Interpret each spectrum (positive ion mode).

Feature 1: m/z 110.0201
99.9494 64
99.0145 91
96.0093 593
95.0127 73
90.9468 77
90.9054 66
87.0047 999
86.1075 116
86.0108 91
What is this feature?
Reads as magnesium adduct ion (MgC2H4N3O+). A better scan would help confirm this. RT = 666 s

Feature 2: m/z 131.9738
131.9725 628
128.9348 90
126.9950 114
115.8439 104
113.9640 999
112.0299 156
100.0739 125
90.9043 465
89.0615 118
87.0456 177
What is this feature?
Reads as iron adduct ion (FeC2H6NO2+). A better scan would help confirm this. RT = 667 s

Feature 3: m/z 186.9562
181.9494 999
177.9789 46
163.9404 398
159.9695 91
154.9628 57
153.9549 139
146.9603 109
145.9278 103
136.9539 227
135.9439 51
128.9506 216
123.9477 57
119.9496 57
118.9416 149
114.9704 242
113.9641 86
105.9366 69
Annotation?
Reads as inorganic or metal-containing ion. RT = 668 s

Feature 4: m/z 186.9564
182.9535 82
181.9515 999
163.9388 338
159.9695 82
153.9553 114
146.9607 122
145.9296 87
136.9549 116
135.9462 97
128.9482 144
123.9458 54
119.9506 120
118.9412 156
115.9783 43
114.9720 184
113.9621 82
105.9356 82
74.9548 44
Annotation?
Reads as inorganic or metal-containing ion. RT = 669 s

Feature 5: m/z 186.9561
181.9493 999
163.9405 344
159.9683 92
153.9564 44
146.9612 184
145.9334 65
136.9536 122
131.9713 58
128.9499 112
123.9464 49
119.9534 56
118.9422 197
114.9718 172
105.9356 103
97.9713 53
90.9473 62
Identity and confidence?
Reads as inorganic or metal-containing ion. RT = 670 s

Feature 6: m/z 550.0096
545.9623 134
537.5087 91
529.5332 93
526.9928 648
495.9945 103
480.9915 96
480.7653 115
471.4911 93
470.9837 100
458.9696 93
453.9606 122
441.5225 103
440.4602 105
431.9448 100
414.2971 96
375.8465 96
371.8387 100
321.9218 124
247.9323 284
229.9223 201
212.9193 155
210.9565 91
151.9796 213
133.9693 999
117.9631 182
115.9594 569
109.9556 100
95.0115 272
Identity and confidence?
Reads as inorganic or metal-containing ion. A better scan would help confirm this. RT = 673 s

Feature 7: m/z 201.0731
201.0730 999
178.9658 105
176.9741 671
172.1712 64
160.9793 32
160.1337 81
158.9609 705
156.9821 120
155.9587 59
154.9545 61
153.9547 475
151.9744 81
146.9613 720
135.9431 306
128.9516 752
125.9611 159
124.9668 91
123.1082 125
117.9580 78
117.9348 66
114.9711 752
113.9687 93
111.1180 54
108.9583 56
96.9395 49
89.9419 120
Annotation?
Reads as inorganic or metal-containing ion. RT = 676 s

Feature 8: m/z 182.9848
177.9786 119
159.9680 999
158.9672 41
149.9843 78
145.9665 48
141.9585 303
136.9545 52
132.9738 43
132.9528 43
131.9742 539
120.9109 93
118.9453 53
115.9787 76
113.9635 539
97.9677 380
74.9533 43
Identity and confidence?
Reads as inorganic or metal-containing ion. RT = 676 s

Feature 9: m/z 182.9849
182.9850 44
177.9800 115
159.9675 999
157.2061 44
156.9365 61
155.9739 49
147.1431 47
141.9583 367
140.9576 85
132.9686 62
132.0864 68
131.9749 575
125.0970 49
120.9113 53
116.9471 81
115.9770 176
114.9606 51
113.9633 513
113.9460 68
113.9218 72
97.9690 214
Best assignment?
Reads as inorganic or metal-containing ion. RT = 677 s

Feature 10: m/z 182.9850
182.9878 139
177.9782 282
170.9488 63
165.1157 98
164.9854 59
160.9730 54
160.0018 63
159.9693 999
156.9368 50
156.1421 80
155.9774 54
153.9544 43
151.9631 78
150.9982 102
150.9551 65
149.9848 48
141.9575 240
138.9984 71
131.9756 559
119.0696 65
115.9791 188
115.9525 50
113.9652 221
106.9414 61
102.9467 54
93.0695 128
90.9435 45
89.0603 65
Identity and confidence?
Reads as inorganic or metal-containing ion. RT = 678 s

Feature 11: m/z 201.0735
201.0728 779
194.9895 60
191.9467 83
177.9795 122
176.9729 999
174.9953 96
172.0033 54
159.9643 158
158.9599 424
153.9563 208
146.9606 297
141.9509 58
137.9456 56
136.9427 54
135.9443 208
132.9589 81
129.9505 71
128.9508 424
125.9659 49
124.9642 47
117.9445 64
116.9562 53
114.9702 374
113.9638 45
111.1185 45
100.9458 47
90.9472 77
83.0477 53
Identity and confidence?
Reads as inorganic or metal-containing ion. A better scan would help confirm this. RT = 679 s

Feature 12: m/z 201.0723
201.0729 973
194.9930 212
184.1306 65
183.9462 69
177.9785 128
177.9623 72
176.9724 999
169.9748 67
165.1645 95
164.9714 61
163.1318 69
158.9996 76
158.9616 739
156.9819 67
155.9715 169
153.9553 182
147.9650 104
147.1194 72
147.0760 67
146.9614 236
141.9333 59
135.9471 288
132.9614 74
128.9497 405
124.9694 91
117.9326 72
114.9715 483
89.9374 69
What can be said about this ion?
Reads as inorganic or metal-containing ion. RT = 680 s

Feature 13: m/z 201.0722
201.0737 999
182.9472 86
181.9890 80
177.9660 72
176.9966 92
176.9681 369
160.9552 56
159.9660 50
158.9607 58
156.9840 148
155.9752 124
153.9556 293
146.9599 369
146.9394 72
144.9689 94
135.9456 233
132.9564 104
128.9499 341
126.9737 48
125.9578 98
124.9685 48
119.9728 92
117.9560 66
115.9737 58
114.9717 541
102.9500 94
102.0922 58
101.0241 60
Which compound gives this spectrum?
Reads as inorganic or metal-containing ion. A better scan would help confirm this. RT = 681 s

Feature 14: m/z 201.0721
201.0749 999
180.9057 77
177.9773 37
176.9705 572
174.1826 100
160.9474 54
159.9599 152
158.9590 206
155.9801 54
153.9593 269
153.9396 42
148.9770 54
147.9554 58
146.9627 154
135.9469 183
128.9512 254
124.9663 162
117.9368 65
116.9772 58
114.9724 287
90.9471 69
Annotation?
Reads as inorganic or metal-containing ion. A better scan would help confirm this. RT = 682 s

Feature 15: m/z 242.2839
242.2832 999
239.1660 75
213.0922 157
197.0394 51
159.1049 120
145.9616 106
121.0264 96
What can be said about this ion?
Ion formula probably C16H36N+. RT = 690 s

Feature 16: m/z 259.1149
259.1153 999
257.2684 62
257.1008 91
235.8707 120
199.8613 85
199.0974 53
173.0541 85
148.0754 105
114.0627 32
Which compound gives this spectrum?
Ion formula probably C10H20NaO6+. A better scan would help confirm this. RT = 709 s

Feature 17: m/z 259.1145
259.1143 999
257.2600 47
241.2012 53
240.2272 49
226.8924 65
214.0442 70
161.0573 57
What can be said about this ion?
Ion formula probably C10H20NaO6+. A better scan would help confirm this. RT = 712 s

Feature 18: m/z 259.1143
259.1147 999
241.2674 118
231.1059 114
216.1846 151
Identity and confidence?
Ion formula probably C10H20NaO6+. A better scan would help confirm this. RT = 715 s

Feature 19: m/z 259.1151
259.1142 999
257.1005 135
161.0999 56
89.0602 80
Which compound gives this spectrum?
Ion formula probably C10H20NaO6+. RT = 717 s

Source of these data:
MS platform: maXis
Study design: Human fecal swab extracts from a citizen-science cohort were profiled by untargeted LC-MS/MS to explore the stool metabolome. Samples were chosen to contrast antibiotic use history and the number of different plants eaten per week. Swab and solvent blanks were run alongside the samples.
Run type: blank
Study: AMG 500 09202016
MassIVE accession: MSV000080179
